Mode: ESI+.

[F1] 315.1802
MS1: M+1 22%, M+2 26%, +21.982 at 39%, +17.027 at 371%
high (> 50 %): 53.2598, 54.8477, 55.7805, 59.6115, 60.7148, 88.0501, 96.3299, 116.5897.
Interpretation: Ion formula probably C16H27O6+. This ion alone may not settle the call. Much of the strong signal is not assigned to this ion. RT 29.5 min. Collision energy 30.

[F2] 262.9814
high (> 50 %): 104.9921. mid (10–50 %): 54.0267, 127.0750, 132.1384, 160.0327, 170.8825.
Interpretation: Unassigned. RT 29.5 min. Collision energy 30.

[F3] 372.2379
high (> 50 %): 88.1120 [C5H14N+]. mid (10–50 %): 67.0342, 74.0965 [C4H12N+], 102.1276 [C6H16N+], 340.7639.
Interpretation: Ion formula probably C19H34NO6+. Estimated probability 0.50. The spectrum may be mixed. RT 29.5 min. Collision energy 30.

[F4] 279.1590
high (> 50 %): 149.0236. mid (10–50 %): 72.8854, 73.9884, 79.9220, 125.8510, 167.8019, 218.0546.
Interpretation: Ion C16H23O4+, likely [M+H]+ of C16H22O4; structure open. The spectrum may be mixed. RT 29.6 min. Collision energy 30.

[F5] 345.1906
high (> 50 %): 63.6639, 97.0647 [C6H9O+], 99.0438 [C5H7O2+].
Interpretation: The ion is C17H29O7+. This ion alone may not settle the call. Estimated probability 0.95. The spectrum may be mixed. RT 29.6 min. Collision energy 30.

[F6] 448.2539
high (> 50 %): 88.1119 [C5H14N+]. mid (10–50 %): 64.9969, 73.1019 [C5H13+], 97.0645 [C6H9O+], 99.0442 [C5H7O2+], 113.0594 [C6H9O2+], 272.1945, 381.1567.
Interpretation: Ion formula probably C21H38NO9+. Estimated probability 0.57. The spectrum may be mixed. RT 29.6 min. Collision energy 30.

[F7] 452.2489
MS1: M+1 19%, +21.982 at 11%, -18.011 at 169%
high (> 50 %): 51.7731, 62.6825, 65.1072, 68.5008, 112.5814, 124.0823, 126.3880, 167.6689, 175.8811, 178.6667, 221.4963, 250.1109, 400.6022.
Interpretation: Ion formula probably C20H38NO10+. This ion alone may not settle the call. Much of the strong signal is not assigned to this ion. RT 29.6 min. Collision energy 30.

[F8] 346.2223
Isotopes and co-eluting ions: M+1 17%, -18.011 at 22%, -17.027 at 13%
high (> 50 %): 74.0963 [C4H12N+], 88.1119 [C5H14N+], 97.0645 [C6H9O+], 99.0437 [C5H7O2+], 113.0595 [C6H9O2+], 123.0804 [C8H11O+]. mid (10–50 %): 59.0603, 60.0808 [C3H10N+], 69.0698 [C5H9+], 95.0853 [C7H11+], 101.0594 [C5H9O2+], 102.1277 [C6H16N+], 109.0646 [C7H9O+], 109.1008 [C8H13+], 111.0438 [C6H7O2+], 111.0805 [C7H11O+], 115.0751 [C6H11O2+], 121.1012 [C9H13+], 125.0599 [C7H9O2+], 125.0958 [C8H13O+], 127.0755 [C7H11O2+], 137.0957 [C9H13O+], 139.0752 [C8H11O2+], 141.0911 [C8H13O2+], 157.0860 [C8H13O3+], 169.0861 [C9H13O3+], 185.0814 [C9H13O4+], 346.2223 [precursor].
Interpretation: Ion formula probably C17H32NO6+. A better scan would help confirm this. Estimated probability 0.89. RT 29.6 min. Collision energy 30.

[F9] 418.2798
high (> 50 %): 74.0961 [C4H12N+], 88.1120 [C5H14N+]. mid (10–50 %): 54.9478, 90.8933, 97.0647 [C6H9O+], 99.0437 [C5H7O2+], 155.1096.
Interpretation: The ion is C21H40NO7+. A better scan would help confirm this. Estimated probability 0.91. The spectrum may be mixed. RT 29.5 min. Collision energy 30.

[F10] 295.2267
high (> 50 %): 89.0592, 123.0809 [C8H11O+].
Interpretation: Ion formula probably C18H31O3+. A better scan would help confirm this. Estimated probability 0.88. The spectrum may be mixed. RT 29.7 min. Collision energy 30.
Chance of each structure for C18H30O3 [M+H]+: CCCCC(C)CC1(CC)C=C(CC)C(=CC(=O)OC)O1 (15%); 10-(1,3-dioxolan-2-yl)-3,7,11-trimethyldodeca-2,6-dienal, CC(=CC=O)CCC=C(C)CCC(C(C)C)C1OCCO1 (4%); something else (81%)

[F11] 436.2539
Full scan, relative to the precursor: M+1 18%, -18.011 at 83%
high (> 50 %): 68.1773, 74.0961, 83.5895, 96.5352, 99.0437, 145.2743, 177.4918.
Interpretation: Ion formula probably C20H38NO9+. This ion alone may not settle the call. Much of the strong signal is not assigned to this ion. RT 29.5 min. Collision energy 30.

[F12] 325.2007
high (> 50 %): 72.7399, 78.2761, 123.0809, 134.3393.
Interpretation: The ion is C18H29O5+. A better scan would help confirm this. Much of the strong signal is not assigned to this ion. The spectrum may be mixed. RT 29.5 min. Collision energy 30.

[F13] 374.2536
high (> 50 %): 74.0964 [C4H12N+], 88.1121 [C5H14N+]. mid (10–50 %): 59.0605, 65.9313, 113.0593 [C6H9O2+], 138.9799, 142.0333 [C2H8NO6+], 197.1469, 200.1137.
Interpretation: Ion formula probably C19H36NO6+. Estimated probability 0.52. The spectrum may be mixed. RT 29.5 min. Collision energy 30.

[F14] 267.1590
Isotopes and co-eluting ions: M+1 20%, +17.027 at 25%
high (> 50 %): 150.5753, 169.0847 [C9H13O3+].
Interpretation: Ion formula probably C15H23O4+. A better scan would help confirm this. Estimated probability 0.88. RT 29.6 min. Collision energy 30.

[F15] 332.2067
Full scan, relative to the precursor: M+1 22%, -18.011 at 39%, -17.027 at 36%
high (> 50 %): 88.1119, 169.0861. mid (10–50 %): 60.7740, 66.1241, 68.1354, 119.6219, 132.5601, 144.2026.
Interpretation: Ion formula probably C16H30NO6+. A better scan would help confirm this. Much of the strong signal is not assigned to this ion. RT 29.6 min. Collision energy 30.

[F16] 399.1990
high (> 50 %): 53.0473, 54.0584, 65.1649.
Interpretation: Ion formula probably C18H32NaO8+. This ion alone may not settle the call. Much of the strong signal is not assigned to this ion. The spectrum may be mixed. RT 29.5 min. Collision energy 30.

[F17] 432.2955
high (> 50 %): 88.1119 [C5H14N+]. mid (10–50 %): 74.0963 [C4H12N+], 99.0439 [C5H7O2+], 140.8099.
Interpretation: Ion formula probably C22H42NO7+. Estimated probability 0.62. The spectrum may be mixed. RT 29.6 min. Collision energy 30.

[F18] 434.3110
high (> 50 %): 74.0963 [C4H12N+], 88.1120 [C5H14N+]. mid (10–50 %): 59.0605, 72.8761, 97.0641 [C6H9O+], 101.0598 [C5H9O2+], 102.1148, 131.0278, 169.0853 [C9H13O3+].
Interpretation: Ion formula probably C22H44NO7+. This ion alone may not settle the call. Estimated probability 0.56. The spectrum may be mixed. RT 29.7 min. Collision energy 30.

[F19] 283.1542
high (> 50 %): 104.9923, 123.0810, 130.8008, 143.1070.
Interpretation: The ion is C15H23O5+. May be an in-source fragment. Much of the strong signal is not assigned to this ion. The spectrum may be mixed. RT 29.6 min. Collision energy 30.

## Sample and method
Species: Caenorhabditis elegans
Mass spectrometer: Thermo Orbitrap ID-X Tribrid
Method: positive mode lipidomics, C18
Time: day 1 adult
Genotype: wild type
Medium: NGM plates with OP50, 51 mM NaCl
Material: whole worms (day 1 adults)
Sample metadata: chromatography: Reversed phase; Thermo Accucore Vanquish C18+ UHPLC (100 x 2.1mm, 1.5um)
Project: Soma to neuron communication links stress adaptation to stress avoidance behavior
